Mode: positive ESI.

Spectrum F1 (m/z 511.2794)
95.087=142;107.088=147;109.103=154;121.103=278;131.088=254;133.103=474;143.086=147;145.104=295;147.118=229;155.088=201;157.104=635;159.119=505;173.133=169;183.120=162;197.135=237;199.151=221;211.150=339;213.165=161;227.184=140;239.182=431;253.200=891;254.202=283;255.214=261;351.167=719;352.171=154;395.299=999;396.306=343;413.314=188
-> Best ion formula, uncertain: C27H43O7S+. This scan alone may not settle the call. (p = 0.74). RT = 4.5 min.
Peak formulas, by exact mass: m/z 95.087 C7H11+ | m/z 107.088 C8H11+ | m/z 109.103 C8H13+ | m/z 121.103 C9H13+ | m/z 131.088 C10H11+ | m/z 133.103 C10H13+ | m/z 143.086 C11H11+ | m/z 145.104 C8H17S+ | m/z 147.118 C11H15+ | m/z 159.119 C12H15+ | m/z 173.133 C13H17+ | m/z 211.150 C16H19+ | m/z 213.165 C16H21+ | m/z 227.184 C14H27S+ | m/z 253.200 C16H29S+ | m/z 351.167 C19H27O4S+ | m/z 395.299 C24H43O2S+

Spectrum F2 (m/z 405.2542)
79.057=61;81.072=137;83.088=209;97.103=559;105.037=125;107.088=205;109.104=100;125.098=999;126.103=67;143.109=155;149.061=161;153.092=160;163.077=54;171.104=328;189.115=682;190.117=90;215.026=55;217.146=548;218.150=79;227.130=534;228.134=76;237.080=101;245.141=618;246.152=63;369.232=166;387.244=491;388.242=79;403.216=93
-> Best ion formula, uncertain: C20H37O8+. RT = 4.7 min.
Peak formulas, by exact mass: m/z 97.103 C7H13+ | m/z 107.088 C8H11+ | m/z 125.098 C8H13O+ | m/z 143.109 C8H15O2+ | m/z 149.061 C9H9O2+ | m/z 153.092 C9H13O2+ | m/z 163.077 C10H11O2+ | m/z 171.104 C9H15O3+ | m/z 189.115 C9H17O4+ | m/z 217.146 C11H21O4+ | m/z 227.130 C12H19O4+ | m/z 245.141 C12H21O5+ | m/z 369.232 C20H33O6+ (2 H2O lost) | m/z 387.244 C20H35O7+ (H2O lost)

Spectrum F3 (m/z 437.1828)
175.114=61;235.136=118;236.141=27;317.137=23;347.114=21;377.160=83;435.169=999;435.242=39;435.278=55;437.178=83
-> Best ion formula, uncertain: C20H30NaO9+. This scan alone may not settle the call. Some main peaks are unassigned, so the spectrum may be mixed. RT = 4.8 min

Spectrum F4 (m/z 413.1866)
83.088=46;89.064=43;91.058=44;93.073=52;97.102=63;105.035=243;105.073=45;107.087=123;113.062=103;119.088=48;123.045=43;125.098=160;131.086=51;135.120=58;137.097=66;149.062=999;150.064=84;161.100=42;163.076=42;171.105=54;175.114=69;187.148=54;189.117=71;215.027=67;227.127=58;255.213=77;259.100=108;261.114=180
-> Best ion formula, uncertain: C20H29O9+. This scan alone may not settle the call. (p = 0.73). RT = 4.8 min.
Peak formulas, by exact mass: m/z 83.088 C6H11+ | m/z 97.102 C7H13+ | m/z 105.035 C7H5O+ | m/z 107.087 C8H11+ | m/z 113.062 C6H9O2+ | m/z 119.088 C9H11+ | m/z 123.045 C7H7O2+ | m/z 125.098 C8H13O+ | m/z 131.086 C10H11+ | m/z 137.097 C9H13O+ | m/z 149.062 C9H9O2+ | m/z 163.076 C10H11O2+ | m/z 175.114 C12H15O+ | m/z 187.148 C14H19+ | m/z 227.127 C12H19O4+ | m/z 261.114 C15H17O4+

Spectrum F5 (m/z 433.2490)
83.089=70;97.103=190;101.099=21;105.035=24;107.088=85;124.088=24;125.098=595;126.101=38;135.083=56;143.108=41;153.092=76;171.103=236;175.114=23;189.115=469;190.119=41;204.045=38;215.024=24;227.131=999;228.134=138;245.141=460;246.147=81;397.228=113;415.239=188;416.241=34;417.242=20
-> Best ion formula, uncertain: C21H37O9+. RT = 4.9 min.
Peak formulas, by exact mass: m/z 97.103 C7H13+ | m/z 125.098 C8H13O+ | m/z 135.083 C9H11O+ | m/z 143.108 C8H15O2+ | m/z 153.092 C9H13O2+ | m/z 171.103 C9H15O3+ | m/z 189.115 C9H17O4+ | m/z 227.131 C12H19O4+ | m/z 245.141 C12H21O5+ | m/z 397.228 C21H33O7+ (2 H2O lost) | m/z 415.239 C21H35O8+ (H2O lost)

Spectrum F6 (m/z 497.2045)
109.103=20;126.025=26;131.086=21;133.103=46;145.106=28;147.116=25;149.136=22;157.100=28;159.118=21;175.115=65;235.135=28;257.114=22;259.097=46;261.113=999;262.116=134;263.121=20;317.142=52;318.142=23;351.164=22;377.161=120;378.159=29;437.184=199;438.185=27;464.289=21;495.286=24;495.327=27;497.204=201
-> Best ion formula, uncertain: C22H34NaO11+. This scan alone may not settle the call. (p = 0.63). RT = 4.9 min.
Peak formulas, by exact mass: m/z 133.103 C10H13+ | m/z 497.204 C22H34NaO11+ (precursor)

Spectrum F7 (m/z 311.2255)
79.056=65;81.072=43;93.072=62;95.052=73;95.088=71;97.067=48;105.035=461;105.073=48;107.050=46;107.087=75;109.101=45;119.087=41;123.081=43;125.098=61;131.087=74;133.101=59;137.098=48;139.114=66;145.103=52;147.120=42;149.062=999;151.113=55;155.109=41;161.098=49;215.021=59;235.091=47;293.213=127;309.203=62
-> C18H31O4+; most likely C18H30O4 as [M+H]+. No structure assigned. (p = 0.85). RT = 4.9 min.
Peak formulas, by exact mass: m/z 79.056 C6H7+ | m/z 81.072 C6H9+ | m/z 93.072 C7H9+ | m/z 95.088 C7H11+ | m/z 105.035 C7H5O+ | m/z 107.050 C7H7O+ | m/z 107.087 C8H11+ | m/z 109.101 C8H13+ | m/z 119.087 C9H11+ | m/z 123.081 C8H11O+ | m/z 125.098 C8H13O+ | m/z 131.087 C10H11+ | m/z 133.101 C10H13+ | m/z 137.098 C9H13O+ | m/z 139.114 C9H15O+ | m/z 145.103 C11H13+ | m/z 149.062 C9H9O2+ | m/z 151.113 C10H15O+ | m/z 155.109 C9H15O2+ | m/z 161.098 C11H13O+ | m/z 293.213 C18H29O3+ (H2O lost)

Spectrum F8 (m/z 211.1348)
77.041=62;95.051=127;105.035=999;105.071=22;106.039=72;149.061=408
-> C12H19O3+; most likely C12H18O3 as [M+H]+. No structure assigned. This scan alone may not settle the call. (p = 0.72). RT = 5.0 min.
Peak formulas, by exact mass: m/z 77.041 C6H5+ | m/z 95.051 C6H7O+ | m/z 105.035 C7H5O+ | m/z 149.061 C9H9O2+ (C3H10O lost)

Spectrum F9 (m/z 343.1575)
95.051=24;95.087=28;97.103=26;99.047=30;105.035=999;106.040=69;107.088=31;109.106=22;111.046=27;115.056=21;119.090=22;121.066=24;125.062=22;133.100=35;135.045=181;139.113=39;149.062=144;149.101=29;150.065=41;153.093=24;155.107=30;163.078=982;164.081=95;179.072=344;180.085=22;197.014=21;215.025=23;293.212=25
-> Tentatively Di(propylene glycol) dibenzoate, CC(COCC(C)OC(=O)c1ccccc1)OC(=O)c1ccccc1 or a related isomer (C20H22O5, [M+H]+). This scan alone may not settle the call. (p = 0.67). RT = 5.0 min.
Structure candidates for C20H22O5 [M+H]+, most likely first: 0.29 Di(propylene glycol) dibenzoate, CC(COCC(C)OC(=O)c1ccccc1)OC(=O)c1ccccc1 | 0.17 2-(2-benzoyloxypropoxy)propyl benzoate, CC(COC(=O)c1ccccc1)OCC(C)OC(=O)c1ccccc1 | 0.08 3-(3-benzoyloxypropoxy)propyl benzoate, O=C(OCCCOCCCOC(=O)c1ccccc1)c1ccccc1 | 0.03 3-(2-benzoyloxypropoxy)propyl benzoate, CC(COCCCOC(=O)c1ccccc1)OC(=O)c1ccccc1 | 0.43 other
Peak formulas, by exact mass: m/z 105.035 C7H5O+ | m/z 135.045 C8H7O2+ | m/z 149.062 C9H9O2+ | m/z 163.078 C10H11O2+ | m/z 179.072 C10H11O3+

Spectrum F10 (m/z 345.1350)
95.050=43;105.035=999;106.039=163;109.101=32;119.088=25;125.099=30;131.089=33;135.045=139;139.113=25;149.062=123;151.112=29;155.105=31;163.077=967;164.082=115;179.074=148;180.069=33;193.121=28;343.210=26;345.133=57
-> Formula candidates: C20H17N4O2+, score 0.29. RT = 5.0 min

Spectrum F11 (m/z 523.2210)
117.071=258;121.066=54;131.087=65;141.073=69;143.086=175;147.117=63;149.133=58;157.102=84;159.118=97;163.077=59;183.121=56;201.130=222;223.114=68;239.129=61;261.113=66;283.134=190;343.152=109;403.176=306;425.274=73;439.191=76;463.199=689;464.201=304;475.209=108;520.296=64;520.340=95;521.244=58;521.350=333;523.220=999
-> C24H36NaO11+; most likely C24H36O11 as [M+Na]+. No structure assigned. This scan alone may not settle the call. (p = 0.83). RT = 5.0 min.
Peak formulas, by exact mass: m/z 117.071 C9H9+ | m/z 121.066 C8H9O+ | m/z 131.087 C10H11+ | m/z 143.086 C11H11+ | m/z 147.117 C11H15+ | m/z 149.133 C11H17+ | m/z 157.102 C12H13+ | m/z 159.118 C12H15+ | m/z 163.077 C10H11O2+ | m/z 201.130 C14H17O+ | m/z 223.114 C16H15O+ | m/z 343.152 C18H24NaO5+ | m/z 523.220 C24H36NaO11+ (precursor)

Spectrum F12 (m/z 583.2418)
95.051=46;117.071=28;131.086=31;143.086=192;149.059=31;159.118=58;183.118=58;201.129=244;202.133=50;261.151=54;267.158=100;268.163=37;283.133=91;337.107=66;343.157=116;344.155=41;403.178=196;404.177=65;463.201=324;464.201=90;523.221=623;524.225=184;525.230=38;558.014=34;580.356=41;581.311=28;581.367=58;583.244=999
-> Best ion formula, uncertain: C28H39O13+. This scan alone may not settle the call. (p = 0.77). RT = 5.1 min.
Peak formulas, by exact mass: m/z 95.051 C6H7O+ | m/z 117.071 C9H9+ | m/z 131.086 C10H11+ | m/z 143.086 C11H11+ | m/z 149.059 C9H9O2+ | m/z 159.118 C12H15+ | m/z 183.118 C14H15+ | m/z 201.129 C14H17O+ | m/z 261.151 C16H21O3+ | m/z 267.158 C15H23O4+ | m/z 283.133 C18H19O3+ | m/z 343.157 C20H23O5+ | m/z 403.178 C22H27O7+ | m/z 463.201 C24H31O9+ | m/z 523.221 C26H35O11+ (C2H4O2 lost) | m/z 583.244 C28H39O13+ (precursor)

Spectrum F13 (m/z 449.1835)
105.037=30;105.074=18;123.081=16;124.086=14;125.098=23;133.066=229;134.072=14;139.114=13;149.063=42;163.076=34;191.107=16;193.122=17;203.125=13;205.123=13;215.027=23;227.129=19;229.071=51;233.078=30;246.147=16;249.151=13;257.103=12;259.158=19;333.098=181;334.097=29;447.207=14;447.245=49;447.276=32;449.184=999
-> Best ion formula, uncertain: C21H30NaO9+. This scan alone may not settle the call. (p = 0.84). RT = 5.1 min.
Peak formulas, by exact mass: m/z 123.081 C8H11O+ | m/z 125.098 C8H13O+ | m/z 133.066 C9H9O+ | m/z 139.114 C9H15O+ | m/z 163.076 C10H11O2+ | m/z 205.123 C13H17O2+ | m/z 233.078 C11H14NaO4+ | m/z 249.151 C15H21O3+ | m/z 333.098 C15H18NaO7+ | m/z 449.184 C21H30NaO9+ (precursor)

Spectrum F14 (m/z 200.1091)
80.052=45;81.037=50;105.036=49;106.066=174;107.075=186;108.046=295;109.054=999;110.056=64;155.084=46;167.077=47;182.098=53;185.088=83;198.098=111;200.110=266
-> Tentatively 3-(4-methylanilino)phenol, Cc1ccc(Nc2cccc(O)c2)cc1 or a related isomer (C13H13NO, [M+H]+). Likely class: Benzene and substituted derivatives. (p = 0.51). RT = 5.1 min.
Peak formulas, by exact mass: m/z 105.036 C7H5O+ (C6H9N lost) | m/z 106.066 C7H8N+ (C6H6O lost) | m/z 108.046 C6H6NO+ (C7H8 lost) | m/z 182.098 C13H12N+ (H2O lost) | m/z 200.110 C13H14NO+ (precursor)

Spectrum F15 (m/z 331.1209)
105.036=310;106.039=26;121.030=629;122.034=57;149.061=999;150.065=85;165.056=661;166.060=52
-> C18H19O6+; most likely C18H18O6 as [M+H]+. No structure assigned. Likely class: Benzene and substituted derivatives. This scan alone may not settle the call. (p = 0.90). RT = 5.2 min.
Structure candidates for C18H18O6 [M+H]+, most likely first: 0.14 O=C(OCCOCCOC(=O)c1ccc(O)cc1)c1ccccc1 (in silico) | 0.05 O=C(OCCOCCOC(=O)c1ccccc1O)c1ccccc1 (in silico) | 0.81 other
Peak formulas, by exact mass: m/z 105.036 C7H5O+ | m/z 121.030 C7H5O2+ | m/z 149.061 C9H9O2+ | m/z 165.056 C9H9O3+

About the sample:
Species: Homo sapiens
Acquired on: maXis
Preparation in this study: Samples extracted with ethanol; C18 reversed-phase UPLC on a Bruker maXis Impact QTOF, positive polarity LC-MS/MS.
Material: feces
Clinical group: healthy late preterm infant
Method: C18 RP-UPLC maXis Impact positive mode
MassIVE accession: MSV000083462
